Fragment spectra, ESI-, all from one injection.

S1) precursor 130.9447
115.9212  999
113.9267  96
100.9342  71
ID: Likely inorganic or metal-containing ion. (p = 0.80). tR 13.2 min. Collision energy 40.

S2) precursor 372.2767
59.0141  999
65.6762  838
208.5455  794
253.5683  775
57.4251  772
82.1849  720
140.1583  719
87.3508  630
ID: Composition C20H38NO5-; not identified further. A better scan would help confirm this. Some main peaks are unassigned, so the spectrum may be mixed. tR 13.2 min. Collision energy 40.

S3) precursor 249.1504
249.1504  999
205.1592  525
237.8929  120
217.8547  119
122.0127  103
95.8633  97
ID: Best ion formula, uncertain: C15H21O3-. tR 13.1 min. Collision energy 40.

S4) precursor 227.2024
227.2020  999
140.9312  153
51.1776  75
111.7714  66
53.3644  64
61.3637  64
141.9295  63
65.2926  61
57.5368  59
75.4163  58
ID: Composition C14H27O2-; not identified further. A better scan would help confirm this. tR 13.1 min. Collision energy 40.

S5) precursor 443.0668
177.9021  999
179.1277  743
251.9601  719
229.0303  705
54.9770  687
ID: Likely inorganic or metal-containing ion. (p = 0.65). tR 13.2 min. Collision energy 40.

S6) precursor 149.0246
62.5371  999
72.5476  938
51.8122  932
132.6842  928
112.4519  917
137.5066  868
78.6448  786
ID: Best ion formula, uncertain: C8H5O3-. A better scan would help confirm this. Some main peaks are unassigned, so the spectrum may be mixed. tR 13.2 min. Collision energy 40.

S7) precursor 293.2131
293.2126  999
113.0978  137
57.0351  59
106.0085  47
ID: Ion C18H29O3-, likely [M-H]- of C18H30O3; structure open. (p = 0.77). tR 13.2 min. Collision energy 40.
Peaks: m/z 57.0351 C3H5O- | m/z 113.0978 C7H13O- loss of C11H16O2 | m/z 293.2126 precursor

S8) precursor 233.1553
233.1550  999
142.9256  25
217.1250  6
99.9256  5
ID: Best ion formula, uncertain: C15H21O2-. tR 13.3 min. Collision energy 40.

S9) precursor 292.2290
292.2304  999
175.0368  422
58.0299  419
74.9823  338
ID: Best ion formula, uncertain: C18H30NO2-. A better scan would help confirm this. tR 13.2 min. Collision energy 40.

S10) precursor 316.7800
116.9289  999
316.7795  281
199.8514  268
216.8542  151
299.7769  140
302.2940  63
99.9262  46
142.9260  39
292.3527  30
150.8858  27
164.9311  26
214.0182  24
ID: Likely inorganic or metal-containing ion. (p = 0.80). tR 13.1 min. Collision energy 40.

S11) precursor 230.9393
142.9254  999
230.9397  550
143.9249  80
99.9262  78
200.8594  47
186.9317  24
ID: Likely inorganic or metal-containing ion. (p = 0.80). tR 13.2 min. Collision energy 40.

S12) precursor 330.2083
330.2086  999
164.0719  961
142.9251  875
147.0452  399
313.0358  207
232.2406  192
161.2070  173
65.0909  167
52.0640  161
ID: Tentatively the lipid FA 11:1 amide of phenylalanine (C20H29NO3, [M-H]-). tR 13.3 min. Collision energy 40.

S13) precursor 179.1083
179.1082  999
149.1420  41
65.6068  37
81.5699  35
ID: Best ion formula, uncertain: C11H15O2-. A better scan would help confirm this. tR 13.2 min. Collision energy 40.

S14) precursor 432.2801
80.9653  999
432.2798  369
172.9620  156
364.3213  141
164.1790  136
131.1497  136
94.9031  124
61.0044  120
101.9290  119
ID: Tentative formulas, best first: C22H42NO5S-, score 0.11. tR 13.2 min. Collision energy 40.

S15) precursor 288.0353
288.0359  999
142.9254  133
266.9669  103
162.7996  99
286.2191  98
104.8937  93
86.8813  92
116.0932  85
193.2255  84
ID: Likely inorganic or metal-containing ion. (p = 0.65). tR 13.1 min. Collision energy 40.

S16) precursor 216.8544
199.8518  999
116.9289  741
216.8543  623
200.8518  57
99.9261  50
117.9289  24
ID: Likely inorganic or metal-containing ion. (p = 0.80). tR 13.1 min. Collision energy 40.

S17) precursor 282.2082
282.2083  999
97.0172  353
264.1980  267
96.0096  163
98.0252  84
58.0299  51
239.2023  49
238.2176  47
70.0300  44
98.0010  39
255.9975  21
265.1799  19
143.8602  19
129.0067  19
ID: Tentatively the lipid FA 16:2;O2 amide (C16H29NO3, [M-H]-). (p = 0.61). tR 13.0 min. Collision energy 40.
Peaks: m/z 58.0299 C2H4NO- | m/z 70.0300 C3H4NO- | m/z 96.0096 C4H2NO2- loss of C12H26O | m/z 97.0172 C4H3NO2-• | m/z 98.0010 C4H2O3-• | m/z 98.0252 C4H4NO2- loss of C12H24O | m/z 238.2176 C15H28NO- loss of CO2 | m/z 239.2023 C15H27O2- loss of HNCO | m/z 264.1980 C16H26NO2- loss of H2O | m/z 282.2083 precursor

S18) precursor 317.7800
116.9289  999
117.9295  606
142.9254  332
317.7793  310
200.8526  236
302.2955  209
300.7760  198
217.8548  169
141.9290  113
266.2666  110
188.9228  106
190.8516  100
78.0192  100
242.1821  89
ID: Likely inorganic or metal-containing ion. (p = 0.80). tR 13.0 min. Collision energy 40.

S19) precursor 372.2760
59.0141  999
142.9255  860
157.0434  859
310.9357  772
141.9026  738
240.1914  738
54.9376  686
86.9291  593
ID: Composition C20H38NO5-; not identified further. A better scan would help confirm this. Some main peaks are unassigned, so the spectrum may be mixed. tR 13.1 min. Collision energy 40.

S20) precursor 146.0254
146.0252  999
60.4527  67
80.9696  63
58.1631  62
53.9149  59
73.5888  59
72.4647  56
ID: Best ion formula, uncertain: C8H4NO2-. A better scan would help confirm this. tR 13.2 min. Collision energy 40.

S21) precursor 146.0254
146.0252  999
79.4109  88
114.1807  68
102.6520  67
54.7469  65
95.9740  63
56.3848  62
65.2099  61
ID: Best ion formula, uncertain: C8H4NO2-. A better scan would help confirm this. tR 13.1 min. Collision energy 40.

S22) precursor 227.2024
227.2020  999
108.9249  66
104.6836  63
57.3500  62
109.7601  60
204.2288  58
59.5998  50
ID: Best ion formula, uncertain: C14H27O2-. A better scan would help confirm this. tR 13.2 min. Collision energy 40.

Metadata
Organism or sample type: Mus musculus
Instrument: Thermo Q Exactive HF hybrid Orbitrap
Sample: genotype: Shank3b knockout; material: anterior cingulate cortex; sample source: Anterior Cingulate Cortex; treatment: KO; chromatography: Reversed phase; Thermo Hypersil GOLD aQ (100 x 2.1mm,1.9um)
Data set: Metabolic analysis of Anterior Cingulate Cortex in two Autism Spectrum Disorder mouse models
